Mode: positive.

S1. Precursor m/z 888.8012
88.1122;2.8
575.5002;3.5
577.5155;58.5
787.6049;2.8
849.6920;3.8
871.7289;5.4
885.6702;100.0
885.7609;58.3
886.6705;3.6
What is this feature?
Tentative composition C56H106NO6+. A better scan would help confirm this. Much of the strong signal is not assigned to this ion. RT 10.0 min.

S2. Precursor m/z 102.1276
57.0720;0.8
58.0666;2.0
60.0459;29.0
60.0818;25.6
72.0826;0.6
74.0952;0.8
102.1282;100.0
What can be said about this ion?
Tentative composition C6H16N+. RT 10.0 min.

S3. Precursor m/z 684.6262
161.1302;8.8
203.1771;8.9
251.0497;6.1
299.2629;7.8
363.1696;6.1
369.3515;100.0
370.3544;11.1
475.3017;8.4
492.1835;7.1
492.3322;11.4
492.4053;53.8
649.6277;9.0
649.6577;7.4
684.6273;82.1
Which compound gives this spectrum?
Tentatively the lipid CE 18:1;O (C45H78O3, [M+NH4]+). RT 10.0 min.
Peak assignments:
- 369.3515 C27H45+
- 684.6273 precursor

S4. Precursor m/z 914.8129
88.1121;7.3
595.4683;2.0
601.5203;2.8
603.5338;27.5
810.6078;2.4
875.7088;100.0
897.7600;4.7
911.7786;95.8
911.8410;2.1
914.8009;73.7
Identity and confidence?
Tentative composition C58H108NO6+. A better scan would help confirm this. Much of the strong signal is not assigned to this ion. RT 10.1 min.

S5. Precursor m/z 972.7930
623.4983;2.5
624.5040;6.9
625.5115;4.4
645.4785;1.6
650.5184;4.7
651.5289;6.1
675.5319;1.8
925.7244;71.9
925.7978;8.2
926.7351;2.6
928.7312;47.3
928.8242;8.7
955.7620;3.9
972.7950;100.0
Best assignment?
Tentative composition C63H106NO6+. A better scan would help confirm this. RT 10.1 min.

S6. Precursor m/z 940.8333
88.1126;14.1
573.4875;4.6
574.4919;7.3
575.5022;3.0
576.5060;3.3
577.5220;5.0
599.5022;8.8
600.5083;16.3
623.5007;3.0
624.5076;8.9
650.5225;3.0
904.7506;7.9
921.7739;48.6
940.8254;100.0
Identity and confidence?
Tentative composition C60H110NO6+. RT 10.1 min.
Peak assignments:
- 573.4875 C37H65O4+
- 575.5022 C37H67O4+
- 577.5220 C37H69O4+
- 599.5022 C39H67O4+
- 940.8254 precursor

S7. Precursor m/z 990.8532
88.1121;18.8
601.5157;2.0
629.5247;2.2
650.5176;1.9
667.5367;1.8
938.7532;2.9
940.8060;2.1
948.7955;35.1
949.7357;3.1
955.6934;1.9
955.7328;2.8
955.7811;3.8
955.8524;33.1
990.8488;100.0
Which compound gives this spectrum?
Tentative composition C64H112NO6+. RT 10.1 min.
Peak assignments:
- 601.5157 C39H69O4+
- 629.5247 C44H69O2+
- 650.5176 C42H68NO4+
- 940.8060 C63H106NO4+ (CH6O2 lost)
- 948.7955 C61H106NO6+ (C3H6 lost)
- 990.8488 precursor

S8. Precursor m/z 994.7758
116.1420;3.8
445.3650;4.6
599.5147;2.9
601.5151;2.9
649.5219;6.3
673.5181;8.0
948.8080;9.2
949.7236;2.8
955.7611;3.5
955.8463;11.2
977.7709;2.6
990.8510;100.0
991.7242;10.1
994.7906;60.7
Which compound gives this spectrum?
Tentative composition C65H102NO6+. The selected precursor is its M+2 isotope peak. RT 10.1 min.

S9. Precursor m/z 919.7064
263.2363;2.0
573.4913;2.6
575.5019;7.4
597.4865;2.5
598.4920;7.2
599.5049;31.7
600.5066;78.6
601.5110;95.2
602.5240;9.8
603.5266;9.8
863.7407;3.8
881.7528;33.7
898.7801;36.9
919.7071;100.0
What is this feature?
Tentative composition C57H100KO6+. RT 10.1 min.
Peak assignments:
- 575.5019 C37H67O4+
- 599.5049 C39H67O4+
- 601.5110 C41H70K+
- 603.5266 C41H72K+
- 919.7071 precursor

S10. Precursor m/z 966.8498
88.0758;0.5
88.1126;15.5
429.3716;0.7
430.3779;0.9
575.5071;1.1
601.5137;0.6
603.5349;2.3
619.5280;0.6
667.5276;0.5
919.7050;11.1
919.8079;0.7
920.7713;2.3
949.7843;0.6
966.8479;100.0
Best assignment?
Tentative composition C62H112NO6+. RT 10.1 min.
Peak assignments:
- 429.3716 C29H49O2+
- 575.5071 C37H67O4+
- 603.5349 C39H71O4+
- 919.8079 C61H107O5+ (CH5NO lost)
- 966.8479 precursor

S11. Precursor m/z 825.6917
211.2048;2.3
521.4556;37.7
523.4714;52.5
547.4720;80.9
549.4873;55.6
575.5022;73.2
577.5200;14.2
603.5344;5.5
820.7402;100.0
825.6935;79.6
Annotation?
Tentative composition C51H94NaO6+. RT 10.2 min.

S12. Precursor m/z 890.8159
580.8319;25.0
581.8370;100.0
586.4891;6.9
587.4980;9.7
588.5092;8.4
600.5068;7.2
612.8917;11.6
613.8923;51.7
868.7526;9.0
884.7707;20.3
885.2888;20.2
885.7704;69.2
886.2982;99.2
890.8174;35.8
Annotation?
Tentative composition C56H108NO6+. Much of the strong signal is not assigned to this ion. RT 10.2 min.

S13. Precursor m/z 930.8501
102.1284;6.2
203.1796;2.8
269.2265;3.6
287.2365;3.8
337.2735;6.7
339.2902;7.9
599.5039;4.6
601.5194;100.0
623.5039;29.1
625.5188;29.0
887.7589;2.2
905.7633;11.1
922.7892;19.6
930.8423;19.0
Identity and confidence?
Tentative composition C59H112NO6+. RT 10.2 min.
Peak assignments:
- 337.2735 C21H37O3+
- 339.2902 C21H39O3+
- 601.5194 C39H69O4+
- 930.8423 precursor

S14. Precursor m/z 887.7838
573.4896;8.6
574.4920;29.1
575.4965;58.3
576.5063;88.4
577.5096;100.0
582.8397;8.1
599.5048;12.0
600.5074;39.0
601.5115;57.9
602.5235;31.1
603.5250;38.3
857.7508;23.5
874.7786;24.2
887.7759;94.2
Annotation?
Tentative composition C56H104NO6+. The selected precursor is its M+1 isotope peak. RT 10.3 min.

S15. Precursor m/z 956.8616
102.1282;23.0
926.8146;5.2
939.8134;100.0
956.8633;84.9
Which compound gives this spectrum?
Tentative composition C61H114NO6+. RT 10.3 min.

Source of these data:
Sample origin: Mus musculus
This injection: material: plasma; treatment: maternal Western diet plus BPA; time: 10 months
Dataset: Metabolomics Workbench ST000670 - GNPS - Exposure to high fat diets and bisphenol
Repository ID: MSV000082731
